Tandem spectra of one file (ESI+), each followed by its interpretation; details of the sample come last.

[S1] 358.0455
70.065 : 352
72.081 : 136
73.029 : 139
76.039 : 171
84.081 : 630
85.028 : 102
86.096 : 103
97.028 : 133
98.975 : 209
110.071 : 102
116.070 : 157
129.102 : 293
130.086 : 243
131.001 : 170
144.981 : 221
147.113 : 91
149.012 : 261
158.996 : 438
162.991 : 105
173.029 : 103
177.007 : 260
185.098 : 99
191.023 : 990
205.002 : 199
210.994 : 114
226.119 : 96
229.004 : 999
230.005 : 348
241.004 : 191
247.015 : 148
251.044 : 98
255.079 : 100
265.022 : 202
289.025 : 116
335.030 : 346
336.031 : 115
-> Losses from the precursor: C5H7NO3 to 229.004. By mass alone: 116.070 C5H10NO2+, 86.096 C5H12N+, 85.028 C4H5O2+, 84.081 C5H10N+, 76.039 C2H6NO2+, 73.029 C3H5O2+, 72.081 C4H10N+, 70.065 C4H8N+. No confident formula. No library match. Observed at 0.3 min.

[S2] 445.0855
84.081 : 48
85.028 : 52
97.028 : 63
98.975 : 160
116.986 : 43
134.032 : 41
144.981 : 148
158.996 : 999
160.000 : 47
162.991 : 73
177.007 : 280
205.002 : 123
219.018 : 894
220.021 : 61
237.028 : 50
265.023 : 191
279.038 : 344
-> Losses from the precursor: C6H12O6 to 265.023. By mass alone: 85.028 C4H5O2+. No confident formula. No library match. Observed at 0.3 min.

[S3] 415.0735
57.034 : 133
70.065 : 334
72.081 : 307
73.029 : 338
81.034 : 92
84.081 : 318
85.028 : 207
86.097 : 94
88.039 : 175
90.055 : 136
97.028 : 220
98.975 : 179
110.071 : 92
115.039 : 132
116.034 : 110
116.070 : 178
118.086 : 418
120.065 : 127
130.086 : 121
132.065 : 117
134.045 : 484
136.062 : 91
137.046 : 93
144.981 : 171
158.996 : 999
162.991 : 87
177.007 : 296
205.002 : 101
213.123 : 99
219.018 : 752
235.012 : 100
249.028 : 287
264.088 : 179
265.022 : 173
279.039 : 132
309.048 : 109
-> By mass alone: 132.065 C5H10NO3+, 120.065 C4H10NO3+, 118.086 C5H12NO2+, 116.070 C5H10NO2+, 116.034 C4H6NO3+, 115.039 C5H7O3+, 90.055 C3H8NO2+, 88.039 C3H6NO2+, 86.097 C5H12N+, 85.028 C4H5O2+, 84.081 C5H10N+, 81.034 C5H5O+, 73.029 C3H5O2+, 72.081 C4H10N+, 70.065 C4H8N+, 57.034 C3H5O+. Tentative formulas, best first: C15H19N4O6S2+, score 0.12. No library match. Observed at 0.3 min.

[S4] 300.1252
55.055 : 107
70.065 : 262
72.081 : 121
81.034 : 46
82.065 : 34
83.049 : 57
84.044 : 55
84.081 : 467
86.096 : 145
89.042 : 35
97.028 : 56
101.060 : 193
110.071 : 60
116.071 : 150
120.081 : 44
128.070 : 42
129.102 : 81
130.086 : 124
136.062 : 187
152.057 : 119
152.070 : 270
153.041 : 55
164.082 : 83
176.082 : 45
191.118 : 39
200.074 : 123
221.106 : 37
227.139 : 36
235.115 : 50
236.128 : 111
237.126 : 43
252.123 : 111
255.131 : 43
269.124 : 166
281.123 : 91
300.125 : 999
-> Losses from the precursor: CH4S to 252.123. By mass alone: 120.081 C8H10N+, 116.071 C5H10NO2+, 86.096 C5H12N+, 84.081 C5H10N+, 84.044 C4H6NO+, 82.065 C5H8N+, 81.034 C5H5O+, 72.081 C4H10N+, 70.065 C4H8N+, 55.055 C4H7+. No confident formula. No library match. Observed at 0.5 min.

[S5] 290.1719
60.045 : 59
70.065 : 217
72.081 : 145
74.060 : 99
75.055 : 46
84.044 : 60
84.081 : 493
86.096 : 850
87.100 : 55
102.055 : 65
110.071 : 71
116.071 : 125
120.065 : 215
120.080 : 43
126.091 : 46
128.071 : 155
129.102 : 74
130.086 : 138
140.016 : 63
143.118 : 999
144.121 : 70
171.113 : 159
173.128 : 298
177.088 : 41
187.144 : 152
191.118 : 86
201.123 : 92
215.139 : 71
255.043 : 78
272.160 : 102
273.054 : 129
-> Ion formula probably C12H24N3O5+. A better scan would help confirm this. Observed at 0.6 min.
Assigned peaks: 272.160 C12H22N3O4+ (loss of H2O); 215.139 C10H19N2O3+ (loss of C2H5NO2); 201.123 C9H17N2O3+ (loss of C3H7NO2); 191.118 C11H15N2O+ (loss of CH9NO4); 187.144 C9H19N2O2+ (loss of C3H5NO3); 177.088 C6H13N2O4+ (loss of C6H11NO); 173.128 C8H17N2O2+ (loss of C4H7NO3); 171.113 C8H15N2O2+ (loss of C4H9NO3); 143.118 C7H15N2O+ (loss of C5H9NO4); 129.102 C6H13N2O+ (loss of C6H11NO4); 128.071 C6H10NO2+ (loss of C6H14N2O3); 126.091 C7H12NO+ (loss of C5H12N2O4); 120.080 C8H10N+ (loss of C4H14N2O5); 120.065 C4H10NO3+ (loss of C8H14N2O2); 116.071 C5H10NO2+ (loss of C7H14N2O3); 110.071 C5H8N3+ (loss of C7H16O5); 102.055 C4H8NO2+ (loss of C8H16N2O3); 86.096 C5H12N+; 84.081 C5H10N+; 84.044 C4H6NO+; 75.055 C2H7N2O+; 74.060 C3H8NO+; 72.081 C4H10N+; 70.065 C4H8N+; 60.045 C2H6NO+

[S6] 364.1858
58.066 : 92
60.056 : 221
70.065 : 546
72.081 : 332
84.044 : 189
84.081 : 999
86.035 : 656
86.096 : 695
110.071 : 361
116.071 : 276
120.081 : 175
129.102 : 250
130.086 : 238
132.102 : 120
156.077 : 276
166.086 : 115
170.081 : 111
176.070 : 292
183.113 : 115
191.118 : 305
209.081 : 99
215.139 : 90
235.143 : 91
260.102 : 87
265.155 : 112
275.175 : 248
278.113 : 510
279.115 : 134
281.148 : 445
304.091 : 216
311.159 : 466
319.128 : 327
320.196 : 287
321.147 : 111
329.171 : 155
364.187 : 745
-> Ion C18H26N3O5+, likely [M+H]+ of C18H25N3O5; structure open. Observed at 0.6 min.
Assigned peaks: 364.187 C18H26N3O5+ precursor; 320.196 C17H26N3O3+ (loss of CO2); 319.128 C16H19N2O5+ (loss of C2H7N); 311.159 C15H23N2O5+ (loss of C3H3N); 281.148 C14H21N2O4+ (loss of C4H5NO); 278.113 C13H16N3O4+ (loss of C5H10O); 275.175 C16H23N2O2+ (loss of C2H3NO3); 265.155 C14H21N2O3+ (loss of C4H5NO2); 260.102 C13H14N3O3+ (loss of C5H12O2); 235.143 C13H19N2O2+ (loss of C5H7NO3); 215.139 C10H19N2O3+ (loss of C8H7NO2); 209.081 C11H13O4+ (loss of C7H13N3O); 191.118 C11H15N2O+ (loss of C7H11NO4); 183.113 C9H15N2O2+ (loss of C9H11NO3); 176.070 C10H10NO2+ (loss of C8H16N2O3); 170.081 C8H12NO3+ (loss of C10H14N2O2); 166.086 C9H12NO2+ (loss of C9H14N2O3); 156.077 C6H10N3O2+; 132.102 C6H14NO2+; 129.102 C6H13N2O+; 120.081 C8H10N+; 116.071 C5H10NO2+; 110.071 C5H8N3+; 86.096 C5H12N+; 84.081 C5H10N+; 84.044 C4H6NO+; 72.081 C4H10N+; 70.065 C4H8N+; 58.066 C3H8N+

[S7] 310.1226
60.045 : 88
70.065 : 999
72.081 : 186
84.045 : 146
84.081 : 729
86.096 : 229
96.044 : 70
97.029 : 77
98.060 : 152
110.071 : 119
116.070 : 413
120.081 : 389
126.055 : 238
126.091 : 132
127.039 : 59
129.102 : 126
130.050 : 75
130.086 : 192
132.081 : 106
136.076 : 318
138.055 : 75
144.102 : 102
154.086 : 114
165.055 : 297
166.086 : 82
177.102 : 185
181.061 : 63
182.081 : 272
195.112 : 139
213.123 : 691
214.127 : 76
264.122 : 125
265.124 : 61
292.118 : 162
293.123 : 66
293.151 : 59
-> By mass alone: 132.081 C9H10N+, 130.050 C5H8NO3+, 120.081 C8H10N+, 116.070 C5H10NO2+, 97.029 C5H5O2+, 86.096 C5H12N+, 84.081 C5H10N+, 84.045 C4H6NO+, 72.081 C4H10N+, 70.065 C4H8N+, 60.045 C2H6NO+. No confident formula. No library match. Observed at 0.6 min.

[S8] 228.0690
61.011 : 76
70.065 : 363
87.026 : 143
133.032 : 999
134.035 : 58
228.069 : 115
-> Ion formula probably C10H14NO3S+. Observed at 0.6 min.
Assigned peaks: 228.069 C10H14NO3S+ precursor; 133.032 C5H9O2S+ (loss of C5H5NO); 87.026 C4H7S+ (loss of C6H7NO3); 70.065 C4H8N+ (loss of C6H6O3S); 61.011 C2H5S+ (loss of C8H9NO3)
Possible structures for C10H14NO3S [M]+ (probability): 0.17 CSCCC(C(=O)O)[n+]1cccc(O)c1 (in silico); 0.83 none of these

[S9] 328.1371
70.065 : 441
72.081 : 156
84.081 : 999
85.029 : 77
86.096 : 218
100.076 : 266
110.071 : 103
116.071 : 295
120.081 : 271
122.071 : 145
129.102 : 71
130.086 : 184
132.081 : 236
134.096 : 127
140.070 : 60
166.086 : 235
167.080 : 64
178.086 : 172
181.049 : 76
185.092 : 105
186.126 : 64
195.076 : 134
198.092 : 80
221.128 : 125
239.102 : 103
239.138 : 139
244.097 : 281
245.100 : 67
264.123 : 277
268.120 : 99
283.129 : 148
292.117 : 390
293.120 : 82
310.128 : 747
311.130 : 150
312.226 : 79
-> Ion C15H22NO7+, likely [M+H]+ of C15H21NO7; structure open. Observed at 0.7 min.
Assigned peaks: 310.128 C15H20NO6+ (loss of H2O); 292.117 C15H18NO5+ (loss of 2 H2O); 264.123 C14H18NO4+ (loss of CH2O2 + H2O); 244.097 C14H14NO3+ (loss of CH8O4); 198.092 C13H12NO+ (loss of C2H10O6); 181.049 C9H9O4+ (loss of C6H13NO3); 178.086 C10H12NO2+ (loss of C5H10O5); 166.086 C9H12NO2+ (loss of C6H10O5); 140.070 C7H10NO2+ (loss of C8H12O5); 134.096 C9H12N+ (loss of C6H10O7); 132.081 C9H10N+ (loss of C6H12O7); 120.081 C8H10N+; 116.071 C5H10NO2+; 100.076 C5H10NO+; 86.096 C5H12N+; 85.029 C4H5O2+; 84.081 C5H10N+; 72.081 C4H10N+; 70.065 C4H8N+

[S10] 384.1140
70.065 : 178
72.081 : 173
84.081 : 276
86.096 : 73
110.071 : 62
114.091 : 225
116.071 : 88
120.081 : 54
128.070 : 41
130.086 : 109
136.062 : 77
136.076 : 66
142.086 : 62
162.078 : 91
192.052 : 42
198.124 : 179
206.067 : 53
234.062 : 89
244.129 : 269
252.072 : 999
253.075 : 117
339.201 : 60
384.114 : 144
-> [M+H]+ of C14H17N5O8, probably S-N6-succinyladenosine, O=C(O)CC(Nc1ncnc2c1ncn2C1OC(CO)C(O)C1O)C(=O)O. Class: Purine nucleosides. Observed at 0.7 min.
Assigned peaks: 384.114 C14H18N5O8+ precursor; 252.072 C9H10N5O4+ (piece *n1cnc2c(NC(CC(=O)O)C(=O)O)ncnc21); 192.052 C7H6N5O2+ (loss of C7H12O6); 162.078 C7H8N5+; 142.086 C7H12NO2+; 136.076 C8H10NO+; 136.062 C5H6N5+ protonated adenine; 128.070 C6H10NO2+; 120.081 C8H10N+; 116.071 C5H10NO2+; 114.091 C6H12NO+; 110.071 C5H8N3+; 86.096 C5H12N+; 84.081 C5H10N+; 72.081 C4H10N+; 70.065 C4H8N+
Possible structures for C14H17N5O8 [M+H]+ (probability): 0.89 S-N6-succinyladenosine, O=C(O)CC(Nc1ncnc2c1ncn2C1OC(CO)C(O)C1O)C(=O)O; 0.11 none of these

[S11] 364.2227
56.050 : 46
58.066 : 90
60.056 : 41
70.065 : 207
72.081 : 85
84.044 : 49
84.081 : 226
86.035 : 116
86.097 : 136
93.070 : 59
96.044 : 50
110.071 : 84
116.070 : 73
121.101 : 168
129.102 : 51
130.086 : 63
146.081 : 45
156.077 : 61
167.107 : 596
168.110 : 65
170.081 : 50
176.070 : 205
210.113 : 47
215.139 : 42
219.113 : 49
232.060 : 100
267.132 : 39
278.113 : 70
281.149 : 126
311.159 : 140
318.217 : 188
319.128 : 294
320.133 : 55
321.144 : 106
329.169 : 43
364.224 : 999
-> Losses from the precursor: CH2O2 to 318.217. By mass alone: 146.081 C6H12NO3+, 121.101 C9H13+, 116.070 C5H10NO2+, 93.070 C7H9+, 86.097 C5H12N+, 84.081 C5H10N+, 84.044 C4H6NO+, 72.081 C4H10N+, 70.065 C4H8N+, 58.066 C3H8N+, 56.050 C3H6N+. No confident formula. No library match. Observed at 0.7 min.

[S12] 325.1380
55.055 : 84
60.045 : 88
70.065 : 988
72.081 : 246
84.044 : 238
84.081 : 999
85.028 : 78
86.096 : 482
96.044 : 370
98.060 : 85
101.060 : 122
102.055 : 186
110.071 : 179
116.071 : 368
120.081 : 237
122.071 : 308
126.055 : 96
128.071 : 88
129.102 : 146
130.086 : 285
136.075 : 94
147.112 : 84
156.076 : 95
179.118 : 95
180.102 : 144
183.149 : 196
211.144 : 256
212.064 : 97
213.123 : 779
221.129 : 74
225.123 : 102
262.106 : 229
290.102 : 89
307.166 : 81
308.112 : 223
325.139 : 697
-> Losses from the precursor: NH3 to 308.112. Tentative formulas, best first: C15H21N2O6+, score 0.84. Top candidate: [M+H]+ of C15H20N2O6. Assuming C15H21N2O6+: fragment formulas: 308.112 C15H18NO6+, 290.102 C15H16NO5+, 262.106 C14H16NO4+, 225.123 C11H17N2O3+, 221.129 C12H17N2O2+, 213.123 C10H17N2O3+, 211.144 C11H19N2O2+, 180.102 C10H14NO2+, 179.118 C10H15N2O+, 147.112 C6H15N2O2+, 136.075 C8H10NO+, 129.102 C6H13N2O+, 128.071 C6H10NO2+, 126.055 C6H8NO2+, 120.081 C8H10N+, 116.071 C5H10NO2+, 102.055 C4H8NO2+, 101.060 C5H9O2+, 98.060 C5H8NO+, 96.044 C5H6NO+, 86.096 C5H12N+, 85.028 C4H5O2+, 84.081 C5H10N+, 84.044 C4H6NO+, 72.081 C4H10N+, 70.065 C4H8N+, 60.045 C2H6NO+, 55.055 C4H7+. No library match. Observed at 0.7 min.

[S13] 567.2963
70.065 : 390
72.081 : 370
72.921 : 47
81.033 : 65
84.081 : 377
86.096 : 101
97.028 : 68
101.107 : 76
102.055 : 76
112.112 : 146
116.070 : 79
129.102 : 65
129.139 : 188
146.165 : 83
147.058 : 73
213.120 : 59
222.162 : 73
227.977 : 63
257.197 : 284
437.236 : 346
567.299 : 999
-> By mass alone: 146.165 C7H20N3+, 129.139 C7H17N2+, 116.070 C5H10NO2+, 112.112 C7H14N+, 102.055 C4H8NO2+, 101.107 C5H13N2+, 86.096 C5H12N+, 84.081 C5H10N+, 72.081 C4H10N+, 70.065 C4H8N+. No confident formula. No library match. Observed at 0.8 min.

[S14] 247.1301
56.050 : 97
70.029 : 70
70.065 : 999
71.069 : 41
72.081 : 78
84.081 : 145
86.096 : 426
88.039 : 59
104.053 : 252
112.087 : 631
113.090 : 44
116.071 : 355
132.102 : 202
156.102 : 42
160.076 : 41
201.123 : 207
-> Ion C10H19N2O5+, likely [M+H]+ of C10H18N2O5; structure open. Class: Carboxylic acids and derivatives. Observed at 0.8 min.
Assigned peaks: 201.123 C9H17N2O3+ (loss of CH2O2); 156.102 C8H14NO2+ (loss of C2H5NO3); 132.102 C6H14NO2+ (loss of C4H5NO3); 116.071 C5H10NO2+ (loss of C5H9NO3); 88.039 C3H6NO2+ (loss of C7H13NO3); 86.096 C5H12N+ (loss of C5H7NO5); 84.081 C5H10N+ (loss of C5H9NO5); 72.081 C4H10N+ (loss of C6H9NO5); 70.065 C4H8N+ (loss of C6H11NO5); 70.029 C3H4NO+ (loss of C7H15NO4); 56.050 C3H6N+ (loss of C7H13NO5)

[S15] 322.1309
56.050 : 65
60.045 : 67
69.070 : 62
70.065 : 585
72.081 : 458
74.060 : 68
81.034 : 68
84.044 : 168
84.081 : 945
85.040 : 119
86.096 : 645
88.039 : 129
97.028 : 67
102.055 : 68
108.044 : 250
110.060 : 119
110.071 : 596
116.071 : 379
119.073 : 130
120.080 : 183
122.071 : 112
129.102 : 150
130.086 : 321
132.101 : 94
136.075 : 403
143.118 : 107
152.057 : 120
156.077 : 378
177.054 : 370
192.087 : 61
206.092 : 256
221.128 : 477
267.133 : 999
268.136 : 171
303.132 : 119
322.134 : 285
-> By mass alone: 120.080 C8H10N+, 116.071 C5H10NO2+, 102.055 C4H8NO2+, 88.039 C3H6NO2+, 86.096 C5H12N+, 85.040 C3H5N2O+, 84.081 C5H10N+, 84.044 C4H6NO+, 74.060 C3H8NO+, 72.081 C4H10N+, 70.065 C4H8N+, 69.070 C5H9+, 60.045 C2H6NO+, 56.050 C3H6N+. No confident formula. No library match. Observed at 0.8 min.

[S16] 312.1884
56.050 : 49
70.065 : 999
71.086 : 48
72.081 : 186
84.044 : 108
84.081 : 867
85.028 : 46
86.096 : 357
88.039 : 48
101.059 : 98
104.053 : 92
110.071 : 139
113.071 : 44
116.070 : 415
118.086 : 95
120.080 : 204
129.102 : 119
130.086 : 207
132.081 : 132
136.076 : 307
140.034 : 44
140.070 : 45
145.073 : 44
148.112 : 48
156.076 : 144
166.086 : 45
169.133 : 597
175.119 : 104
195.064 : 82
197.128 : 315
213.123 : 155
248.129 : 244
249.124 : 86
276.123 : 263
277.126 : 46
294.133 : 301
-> By mass alone: 118.086 C5H12NO2+, 116.070 C5H10NO2+, 86.096 C5H12N+, 84.081 C5H10N+, 84.044 C4H6NO+, 72.081 C4H10N+, 70.065 C4H8N+. No confident formula. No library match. Observed at 0.8 min.

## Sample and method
Organism: Mus musculus
MS platform: Q Exactive
Material: feces
Method: C18 UHPLC, Q Exactive, positive mode
Strain: C57BL/6N
Title: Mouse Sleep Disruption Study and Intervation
Tags: Sleep Disruption
